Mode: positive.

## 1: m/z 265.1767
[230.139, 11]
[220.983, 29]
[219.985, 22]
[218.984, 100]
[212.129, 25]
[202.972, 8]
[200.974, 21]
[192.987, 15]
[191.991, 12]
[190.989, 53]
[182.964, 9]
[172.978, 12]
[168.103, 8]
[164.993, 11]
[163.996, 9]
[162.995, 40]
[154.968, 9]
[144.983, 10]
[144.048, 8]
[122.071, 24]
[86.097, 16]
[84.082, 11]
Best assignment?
Losses from the precursor: H2O + NH3 to 230.139. Small ions: 86.097 C5H12N+, 84.082 C5H10N+. Commonly read as 86.097 (leucine or isoleucine immonium), though other structures fit. No formula scored well. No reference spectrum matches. Retention time: 0.2 min.

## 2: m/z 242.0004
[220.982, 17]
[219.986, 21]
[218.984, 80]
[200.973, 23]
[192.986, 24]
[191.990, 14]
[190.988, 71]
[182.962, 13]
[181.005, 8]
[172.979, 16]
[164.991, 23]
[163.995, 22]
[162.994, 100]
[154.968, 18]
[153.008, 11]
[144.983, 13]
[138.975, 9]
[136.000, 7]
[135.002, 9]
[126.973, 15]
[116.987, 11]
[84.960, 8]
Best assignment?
Likely inorganic or metal-containing ion. (p = 0.80). Retention time: 0.2 min.

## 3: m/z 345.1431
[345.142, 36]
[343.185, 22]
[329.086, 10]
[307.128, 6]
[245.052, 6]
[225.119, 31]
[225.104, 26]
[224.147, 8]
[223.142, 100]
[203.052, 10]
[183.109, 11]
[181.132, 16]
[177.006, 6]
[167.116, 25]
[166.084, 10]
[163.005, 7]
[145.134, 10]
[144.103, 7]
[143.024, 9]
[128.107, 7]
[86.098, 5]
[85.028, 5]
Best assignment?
Tentative composition C13H26KN2O6+. Another ion of the same compound would help confirm this. Retention time: 0.3 min.

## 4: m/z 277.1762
[262.128, 10]
[244.119, 8]
[224.150, 11]
[223.145, 100] "C12H19N2O2+ (3 H2O lost)"
[216.124, 23] "C10H18NO4+ (C2H7NO lost)"
[198.112, 8]
[187.145, 6] "C9H19N2O2+ (C3H6O3 lost)"
[186.086, 7]
[181.133, 6] "C10H17N2O+ (C2H8O4 lost)"
[164.107, 71] "C10H14NO+"
[145.135, 15] "C7H17N2O+"
[133.105, 7]
[132.102, 54] "C6H14NO2+"
[132.075, 6]
[128.107, 36] "C7H14NO+"
[126.092, 6] "C7H12NO+"
[114.066, 7]
[98.097, 8] "C6H12N+"
[97.028, 8] "C5H5O2+"
[96.045, 10] "C5H6NO+"
[86.097, 22] "C5H12N+"
[84.082, 18] "C5H10N+"
Which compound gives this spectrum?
Likely formula C12H24N2O5 ([M+H]+, ion C12H25N2O5+). (p = 0.88). Retention time: 0.3 min.
Structure candidates for C12H24N2O5 [M+H]+, most likely first: CC(=O)NCCCCCNCC(=O)C(O)C(O)CO (in silico), p=14% | CC(=O)NCCCCCNCC1(O)OCC(O)C1O (in silico), p=4% | CC(=O)NCCCCCNCC1OC(O)C(O)C1O (in silico), p=3% | something else, p=79%

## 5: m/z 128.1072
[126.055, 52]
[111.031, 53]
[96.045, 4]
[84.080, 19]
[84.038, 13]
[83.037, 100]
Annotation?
Likely formula C7H13NO ([M+H]+, ion C7H14NO+). Much of the strong signal is not assigned to this ion. Retention time: 0.4 min.

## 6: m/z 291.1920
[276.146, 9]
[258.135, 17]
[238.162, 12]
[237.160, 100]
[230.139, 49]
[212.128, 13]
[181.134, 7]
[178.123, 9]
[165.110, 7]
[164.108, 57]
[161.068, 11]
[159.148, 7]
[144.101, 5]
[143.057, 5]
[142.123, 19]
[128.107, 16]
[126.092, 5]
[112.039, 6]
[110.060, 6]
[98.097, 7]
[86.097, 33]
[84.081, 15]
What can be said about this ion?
Losses from the precursor: 3 H2O to 237.160. Small ions: 98.097 C6H12N+, 86.097 C5H12N+, 84.081 C5H10N+. Commonly read as 86.097 (leucine or isoleucine immonium), though other structures fit. Tentative formulas, best first: C13H27N2O5+ (score 0.27, explains 76%). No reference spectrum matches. Retention time: 0.4 min.

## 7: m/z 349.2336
[349.231, 11] "C16H33N2O6+ (precursor)"
[313.214, 20] "C16H29N2O4+ (2 H2O lost)"
[295.202, 25] "C16H27N2O3+ (3 H2O lost)"
[277.195, 8]
[266.192, 16]
[265.192, 100] "C15H25N2O2+ (CH8O4 lost)"
[253.192, 7] "C14H25N2O2+ (C2H8O4 lost)"
[235.086, 7]
[217.075, 19]
[206.070, 10]
[205.081, 11] "C7H13N2O5+"
[194.118, 19]
[187.181, 12] "C10H23N2O+"
[183.099, 9] "C5H15N2O5+"
[181.133, 11] "C10H17N2O+"
[176.107, 19] "C11H14NO+"
[171.089, 15]
[170.154, 34] "C10H20NO+"
[168.140, 18]
[164.107, 31] "C10H14NO+"
[86.098, 10] "C5H12N+"
[84.081, 36] "C5H10N+"
Which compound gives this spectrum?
Likely formula C16H32N2O6 ([M+H]+, ion C16H33N2O6+). (p = 0.78). Retention time: 0.9 min.

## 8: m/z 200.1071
[200.108, 36] "C13H14NO+ (precursor)"
[194.991, 6]
[182.097, 11] "C13H12N+ (H2O lost)"
[176.980, 8]
[174.970, 8]
[158.970, 14]
[155.058, 9]
[155.042, 6]
[140.958, 8]
[140.034, 7]
[125.060, 10]
[125.003, 6]
[111.080, 7] "C7H11O+ (C6H3N lost)"
[110.061, 7] "C6H8NO+ (C7H6 lost)"
[108.053, 12]
[107.085, 6] "C8H11+ (C5H3NO lost)"
[107.050, 100] "C7H7O+ (C6H7N lost)"
[106.066, 9] "C7H8N+ (C6H6O lost)"
[105.046, 8]
[95.048, 13]
[94.064, 10]
[93.058, 24] "C6H7N+•"
What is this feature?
Likely formula C13H13NO ([M+H]+, ion C13H14NO+). This scan alone may not settle the call. (p = 0.77). Retention time: 1.1 min.
Structure candidates for C13H13NO [M+H]+, most likely first: 4-(2-pyridin-2-ylethyl)phenol, Oc1ccc(CCc2ccccn2)cc1, p=11% | something else, p=89%

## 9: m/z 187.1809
[187.181, 5] "C10H23N2O+ (precursor)"
[170.155, 9] "C10H20NO+ (NH3 lost)"
[162.053, 18]
[144.043, 5]
[118.942, 6]
[116.051, 5]
[114.092, 5] "C6H12NO+ (C4H11N lost)"
[109.065, 7]
[102.093, 6]
[91.052, 5]
[87.099, 10]
[86.097, 100] "C5H12N+"
[85.066, 13] "C5H9O+"
What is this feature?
Likely formula C10H22N2O ([M+H]+, ion C10H23N2O+). This scan alone may not settle the call. (p = 0.92). Retention time: 1.2 min.

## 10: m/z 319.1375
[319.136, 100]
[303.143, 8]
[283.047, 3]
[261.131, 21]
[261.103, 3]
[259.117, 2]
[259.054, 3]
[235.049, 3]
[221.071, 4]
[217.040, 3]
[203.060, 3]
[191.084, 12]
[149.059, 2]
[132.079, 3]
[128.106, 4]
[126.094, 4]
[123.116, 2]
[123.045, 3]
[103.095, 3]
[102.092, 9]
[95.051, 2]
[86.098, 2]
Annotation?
Losses from the precursor: C2H4O2 to 259.117. Small ions: 123.045 C7H7O2+, 86.098 C5H12N+. No formula scored well. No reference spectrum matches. Retention time: 2.2 min.

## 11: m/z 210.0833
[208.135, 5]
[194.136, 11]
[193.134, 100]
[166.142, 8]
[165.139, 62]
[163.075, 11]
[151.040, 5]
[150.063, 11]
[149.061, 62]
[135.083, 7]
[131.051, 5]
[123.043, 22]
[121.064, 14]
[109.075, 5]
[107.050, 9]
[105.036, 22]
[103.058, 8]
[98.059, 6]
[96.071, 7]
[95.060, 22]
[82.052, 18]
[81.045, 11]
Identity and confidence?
Small ions: 95.060 C5H7N2+, 81.045 C4H5N2+. No formula scored well. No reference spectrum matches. Retention time: 2.2 min.

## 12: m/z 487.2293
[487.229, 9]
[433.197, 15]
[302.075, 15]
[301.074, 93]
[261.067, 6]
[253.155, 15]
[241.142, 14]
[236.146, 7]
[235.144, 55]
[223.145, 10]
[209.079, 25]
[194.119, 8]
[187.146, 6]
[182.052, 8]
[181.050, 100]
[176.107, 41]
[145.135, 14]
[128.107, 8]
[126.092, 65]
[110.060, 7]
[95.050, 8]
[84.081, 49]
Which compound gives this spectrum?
Losses from the precursor: 3 H2O to 433.197. Small ions: 145.135 C7H17N2O+, 84.081 C5H10N+. Commonly read as 84.081 (lysine or pipecolate immonium), though other structures fit. No formula scored well. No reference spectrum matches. Retention time: 2.7 min.

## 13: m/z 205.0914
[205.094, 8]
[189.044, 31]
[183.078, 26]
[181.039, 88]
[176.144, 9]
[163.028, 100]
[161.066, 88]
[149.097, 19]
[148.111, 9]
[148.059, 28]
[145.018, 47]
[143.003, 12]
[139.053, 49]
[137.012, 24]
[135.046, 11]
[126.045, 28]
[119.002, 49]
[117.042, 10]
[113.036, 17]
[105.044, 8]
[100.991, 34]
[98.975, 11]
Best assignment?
No formula scored well. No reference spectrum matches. Retention time: 2.8 min.

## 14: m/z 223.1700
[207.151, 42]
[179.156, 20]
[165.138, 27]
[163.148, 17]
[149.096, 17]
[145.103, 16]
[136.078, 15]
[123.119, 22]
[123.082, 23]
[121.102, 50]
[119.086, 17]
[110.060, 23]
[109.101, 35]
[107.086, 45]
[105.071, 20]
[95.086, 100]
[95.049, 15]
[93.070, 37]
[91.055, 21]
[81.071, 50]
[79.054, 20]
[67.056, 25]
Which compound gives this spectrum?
Tentative formulas, best first: C14H23O2+ (score 0.65, explains 72%). If C14H23O2+: fragments: 163.148 C12H19+, 149.096 C10H13O+, 145.103 C11H13+, 123.082 C8H11O+, 121.102 C9H13+, 119.086 C9H11+, 109.101 C8H13+, 107.086 C8H11+, 105.071 C8H9+, 95.086 C7H11+, 95.049 C6H7O+, 93.070 C7H9+, 91.055 C7H7+, 81.071 C6H9+, 79.054 C6H7+. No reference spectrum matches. Retention time: 2.9 min.

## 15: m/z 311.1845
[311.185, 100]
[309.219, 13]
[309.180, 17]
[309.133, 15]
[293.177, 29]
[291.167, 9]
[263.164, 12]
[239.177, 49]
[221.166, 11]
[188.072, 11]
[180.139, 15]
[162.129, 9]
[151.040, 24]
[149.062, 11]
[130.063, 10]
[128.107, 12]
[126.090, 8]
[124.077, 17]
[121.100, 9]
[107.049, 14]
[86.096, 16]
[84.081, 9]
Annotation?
Small ions: 162.129 C11H16N+, 124.077 C7H10NO+, 86.096 C5H12N+, 84.081 C5H10N+. Commonly read as 86.096 (leucine or isoleucine immonium), 84.081 (lysine or pipecolate immonium), though other structures fit. No formula scored well. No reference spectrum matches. Retention time: 2.9 min.

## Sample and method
Species: Homo sapiens
Mass spectrometer: impact
Sample metadata: material: Urine; method: C18 RP-UHPLC, positive mode, Bruker Maxis Impact
Study: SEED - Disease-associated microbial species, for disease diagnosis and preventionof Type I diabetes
